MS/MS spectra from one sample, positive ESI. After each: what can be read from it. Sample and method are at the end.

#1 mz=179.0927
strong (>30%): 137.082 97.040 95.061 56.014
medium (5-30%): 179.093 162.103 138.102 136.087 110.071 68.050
By mass alone: 137.082 C6H9N4+, 136.087 C7H10N3+, 110.071 C5H8N3+, 97.040 C4H5N2O+, 95.061 C5H7N2+, 68.050 C4H6N+. No confident formula. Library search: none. Eluted at 10.6 min.

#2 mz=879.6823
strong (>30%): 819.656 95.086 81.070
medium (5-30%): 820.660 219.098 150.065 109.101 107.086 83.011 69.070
By mass alone: 109.101 C8H13+, 107.086 C8H11+, 95.086 C7H11+, 81.070 C6H9+, 69.070 C5H9+. No confident formula. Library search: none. Eluted at 10.7 min.

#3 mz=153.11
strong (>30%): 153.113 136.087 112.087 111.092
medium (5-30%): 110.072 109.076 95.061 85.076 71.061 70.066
By mass alone: 85.076 C4H9N2+, 71.061 C3H7N2+, 70.066 C4H8N+. Commonly read as 70.066 (proline immonium), though other structures fit. No confident formula. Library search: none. Eluted at 10.7 min.

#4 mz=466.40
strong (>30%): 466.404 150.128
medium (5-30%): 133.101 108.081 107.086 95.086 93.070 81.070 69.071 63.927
By mass alone: 150.128 C10H16N+, 133.101 C10H13+, 108.081 C7H10N+, 107.086 C8H11+, 95.086 C7H11+, 93.070 C7H9+, 81.070 C6H9+. No confident formula. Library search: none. Eluted at 10.5 min.

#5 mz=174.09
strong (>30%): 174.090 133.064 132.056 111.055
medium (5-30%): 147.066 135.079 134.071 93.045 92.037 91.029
By mass alone: 147.066 C7H7N4+, 134.071 C7H8N3+, 132.056 C7H6N3+. No confident formula. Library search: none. Eluted at 10.6 min.

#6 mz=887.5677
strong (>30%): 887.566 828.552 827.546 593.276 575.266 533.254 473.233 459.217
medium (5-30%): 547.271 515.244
No confident formula. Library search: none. Eluted at 10.8 min.

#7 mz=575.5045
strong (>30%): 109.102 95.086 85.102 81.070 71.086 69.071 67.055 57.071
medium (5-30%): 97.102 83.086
By mass alone: 109.102 C8H13+, 97.102 C7H13+, 95.086 C7H11+, 85.102 C6H13+, 83.086 C6H11+, 81.070 C6H9+, 71.086 C5H11+, 67.055 C5H7+. No confident formula. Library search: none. Eluted at 10.6 min.

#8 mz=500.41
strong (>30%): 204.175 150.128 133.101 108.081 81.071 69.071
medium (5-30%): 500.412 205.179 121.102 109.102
By mass alone: 150.128 C10H16N+, 133.101 C10H13+, 109.102 C8H13+, 108.081 C7H10N+. No confident formula. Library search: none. Eluted at 10.5 min.

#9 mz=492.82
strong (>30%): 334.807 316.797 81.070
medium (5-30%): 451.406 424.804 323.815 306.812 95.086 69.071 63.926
Reads as inorganic or metal-containing ion. Eluted at 10.5 min.

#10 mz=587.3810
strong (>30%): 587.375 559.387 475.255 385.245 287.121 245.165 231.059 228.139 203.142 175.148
No confident formula. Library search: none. Eluted at 10.8 min.

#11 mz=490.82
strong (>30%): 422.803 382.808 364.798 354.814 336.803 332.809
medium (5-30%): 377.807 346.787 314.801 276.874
Reads as inorganic or metal-containing ion. Eluted at 10.8 min.

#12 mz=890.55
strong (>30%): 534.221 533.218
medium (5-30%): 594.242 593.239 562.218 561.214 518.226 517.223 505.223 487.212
C54H73N4O7+; most likely C54H72N4O7 as [M+H]+. No structure assigned. Class: Tetrapyrroles and derivatives. The selected precursor is its M+1 isotope peak. Eluted at 10.7 min.

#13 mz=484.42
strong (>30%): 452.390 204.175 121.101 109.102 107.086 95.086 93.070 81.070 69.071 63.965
By mass alone: 109.102 C8H13+, 107.086 C8H11+, 95.086 C7H11+, 93.070 C7H9+, 81.070 C6H9+. No confident formula. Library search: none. Eluted at 10.5 min.

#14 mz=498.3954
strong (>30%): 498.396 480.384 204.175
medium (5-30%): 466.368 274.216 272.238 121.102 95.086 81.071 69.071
By mass alone: 95.086 C7H11+, 81.071 C6H9+. No confident formula. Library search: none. Eluted at 10.5 min.

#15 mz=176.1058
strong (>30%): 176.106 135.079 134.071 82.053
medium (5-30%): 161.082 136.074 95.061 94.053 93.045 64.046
By mass alone: 161.082 C8H9N4+, 134.071 C7H8N3+. No confident formula. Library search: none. Eluted at 10.8 min.

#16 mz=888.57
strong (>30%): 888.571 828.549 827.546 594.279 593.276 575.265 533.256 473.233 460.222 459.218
C55H75N4O6+; most likely C55H74N4O6 as [M+H]+. No structure assigned. The selected precursor is its M+1 isotope peak. Eluted at 10.8 min.

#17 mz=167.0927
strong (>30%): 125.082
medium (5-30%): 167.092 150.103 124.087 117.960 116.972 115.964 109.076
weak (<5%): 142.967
By mass alone: 125.082 C5H9N4+, 124.087 C6H10N3+, 109.076 C6H9N2+. No confident formula. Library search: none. Eluted at 10.8 min.

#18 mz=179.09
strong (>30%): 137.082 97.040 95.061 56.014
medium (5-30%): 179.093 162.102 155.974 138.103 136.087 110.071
By mass alone: 137.082 C6H9N4+, 110.071 C5H8N3+, 97.040 C4H5N2O+, 95.061 C5H7N2+. No confident formula. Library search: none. Eluted at 10.9 min.

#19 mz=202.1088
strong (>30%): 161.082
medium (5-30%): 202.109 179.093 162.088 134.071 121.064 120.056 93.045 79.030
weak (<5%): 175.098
By mass alone: 161.082 C8H9N4+, 134.071 C7H8N3+, 120.056 C6H6N3+, 93.045 C5H5N2+, 79.030 C4H3N2+. No confident formula. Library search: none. Eluted at 10.8 min.

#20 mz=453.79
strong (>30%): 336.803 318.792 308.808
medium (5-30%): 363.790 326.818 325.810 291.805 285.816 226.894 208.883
Reads as inorganic or metal-containing ion. Eluted at 10.6 min.

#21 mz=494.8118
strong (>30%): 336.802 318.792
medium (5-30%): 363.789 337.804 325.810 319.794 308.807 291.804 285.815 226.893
Reads as inorganic or metal-containing ion. Eluted at 10.7 min.

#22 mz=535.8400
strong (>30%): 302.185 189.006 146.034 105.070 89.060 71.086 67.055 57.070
Reads as inorganic or metal-containing ion. This scan alone may not settle the call. Eluted at 10.7 min.

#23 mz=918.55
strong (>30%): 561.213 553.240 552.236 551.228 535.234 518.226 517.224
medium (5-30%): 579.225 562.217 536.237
No confident formula. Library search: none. Eluted at 10.8 min.

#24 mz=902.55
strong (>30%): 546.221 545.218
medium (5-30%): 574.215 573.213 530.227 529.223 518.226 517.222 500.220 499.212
C55H73N4O7+; most likely C55H72N4O7 as [M+H]+. No structure assigned. The selected precursor is its M+1 isotope peak. Eluted at 10.9 min.

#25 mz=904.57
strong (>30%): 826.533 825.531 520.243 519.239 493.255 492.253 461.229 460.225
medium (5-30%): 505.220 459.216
Tentative composition C55H75N4O7+. Class: Tetrapyrroles and derivatives. The selected precursor is its M+1 isotope peak. Eluted at 10.6 min.

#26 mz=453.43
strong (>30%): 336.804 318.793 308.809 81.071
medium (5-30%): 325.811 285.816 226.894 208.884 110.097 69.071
By mass alone: 110.097 C7H12N+. No confident formula. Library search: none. Eluted at 10.5 min.

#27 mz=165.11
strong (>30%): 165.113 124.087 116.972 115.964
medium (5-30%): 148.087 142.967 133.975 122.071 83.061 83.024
By mass alone: 83.061 C4H7N2+. No confident formula. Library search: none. Eluted at 10.8 min.

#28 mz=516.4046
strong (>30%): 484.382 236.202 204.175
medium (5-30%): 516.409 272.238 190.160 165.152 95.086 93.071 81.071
No confident formula. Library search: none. Eluted at 10.5 min.

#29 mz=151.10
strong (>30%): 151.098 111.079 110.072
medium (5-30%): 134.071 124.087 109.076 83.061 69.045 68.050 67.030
By mass alone: 110.072 C5H8N3+, 109.076 C6H9N2+, 83.061 C4H7N2+, 69.045 C3H5N2+, 68.050 C4H6N+, 67.030 C3H3N2+. Commonly read as 110.072 (histidine immonium), though other structures fit. No confident formula. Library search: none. Eluted at 10.8 min.

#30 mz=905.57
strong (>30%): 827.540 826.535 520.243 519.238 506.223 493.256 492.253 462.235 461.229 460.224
Tentative composition C55H75N4O7+. The selected precursor is its M+2 isotope peak. Eluted at 10.6 min.

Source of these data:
Organism: Euphorbiaceae
Mass spectrometer: Q-Exactive Plus
Preparation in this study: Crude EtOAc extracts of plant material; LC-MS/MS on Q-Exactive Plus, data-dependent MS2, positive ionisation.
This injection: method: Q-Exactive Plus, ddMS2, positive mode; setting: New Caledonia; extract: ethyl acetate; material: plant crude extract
Data set: New Caledonian Euphorbiaceae part2
